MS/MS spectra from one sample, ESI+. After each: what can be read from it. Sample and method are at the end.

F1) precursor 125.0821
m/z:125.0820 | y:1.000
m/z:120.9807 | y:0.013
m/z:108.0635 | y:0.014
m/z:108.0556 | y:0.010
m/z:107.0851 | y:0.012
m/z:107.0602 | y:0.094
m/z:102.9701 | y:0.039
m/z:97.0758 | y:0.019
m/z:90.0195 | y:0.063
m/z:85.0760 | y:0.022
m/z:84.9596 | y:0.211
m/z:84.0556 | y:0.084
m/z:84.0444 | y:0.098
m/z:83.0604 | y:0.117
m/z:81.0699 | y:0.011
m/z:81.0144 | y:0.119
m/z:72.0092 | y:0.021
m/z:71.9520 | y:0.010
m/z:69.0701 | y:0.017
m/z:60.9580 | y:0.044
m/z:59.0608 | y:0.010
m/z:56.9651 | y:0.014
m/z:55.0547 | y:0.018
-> Tentative composition C5H9N4+. A better scan would help confirm this. RT = 464 s

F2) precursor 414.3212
m/z:397.2939 | y:0.034
m/z:346.2427 | y:0.042
m/z:291.2315 | y:0.041
m/z:272.1572 | y:0.083
m/z:271.1534 | y:1.000 | assignment:C14H23O5+
m/z:247.2049 | y:0.046
m/z:209.1170 | y:0.125 | assignment:C12H17O3+
m/z:183.1025 | y:0.028
m/z:177.1124 | y:0.085
m/z:165.0909 | y:0.473 | assignment:C10H13O2+
m/z:147.0792 | y:0.030
m/z:133.0857 | y:0.313
m/z:121.0646 | y:0.687 | assignment:C8H9O+
m/z:119.0850 | y:0.026
m/z:93.0698 | y:0.093 | assignment:C7H9+
m/z:89.0596 | y:0.740
m/z:85.1011 | y:0.263 | assignment:C6H13+
m/z:71.0857 | y:0.457 | assignment:C5H11+
m/z:69.0704 | y:0.022
m/z:57.0703 | y:0.155 | assignment:C4H9+
-> [M+NH4]+ of C23H40O5; a weak lead is nonoxynol 4, CCCCCCCCCc1ccc(OCCOCCOCCOCCO)cc1 or something close to it. (p = 0.51). RT = 465 s.
Ranked candidates for C23H40O5 [M+NH4]+: CCCCCCC(C)(C)c1ccc(OCCOCCOCCOCCO)cc1 (0.30); nonoxynol 4, CCCCCCCCCc1ccc(OCCOCCOCCOCCO)cc1 (0.19); something else (0.51)

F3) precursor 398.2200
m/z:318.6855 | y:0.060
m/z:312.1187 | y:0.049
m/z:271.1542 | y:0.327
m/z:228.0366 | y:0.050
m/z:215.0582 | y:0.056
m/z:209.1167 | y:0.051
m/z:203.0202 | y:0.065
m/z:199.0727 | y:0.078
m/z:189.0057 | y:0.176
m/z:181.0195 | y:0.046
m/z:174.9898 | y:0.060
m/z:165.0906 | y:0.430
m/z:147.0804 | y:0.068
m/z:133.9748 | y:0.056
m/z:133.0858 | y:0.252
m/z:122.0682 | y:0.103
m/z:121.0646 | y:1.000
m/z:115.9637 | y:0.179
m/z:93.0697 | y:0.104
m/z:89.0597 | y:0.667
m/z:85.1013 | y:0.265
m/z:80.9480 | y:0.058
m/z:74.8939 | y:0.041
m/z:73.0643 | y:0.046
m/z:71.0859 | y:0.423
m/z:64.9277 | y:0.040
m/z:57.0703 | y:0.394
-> By mass alone: 133.0858 C6H13O3+, 121.0646 C8H9O+, 93.0697 C7H9+, 89.0597 C4H9O2+, 85.1013 C6H13+, 71.0859 C5H11+, 57.0703 C4H9+. No formula scored well. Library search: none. RT = 465 s

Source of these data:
Organism or sample type: Escherichia coli
Instrument: Q Exactive
Study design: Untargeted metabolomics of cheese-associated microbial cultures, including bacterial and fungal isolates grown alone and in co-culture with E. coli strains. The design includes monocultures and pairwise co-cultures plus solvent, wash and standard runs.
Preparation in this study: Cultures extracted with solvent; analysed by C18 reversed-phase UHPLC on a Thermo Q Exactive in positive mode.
Method: C18 RP-UHPLC positive, Q Exactive
Title: cheese cultures - Jan 2018
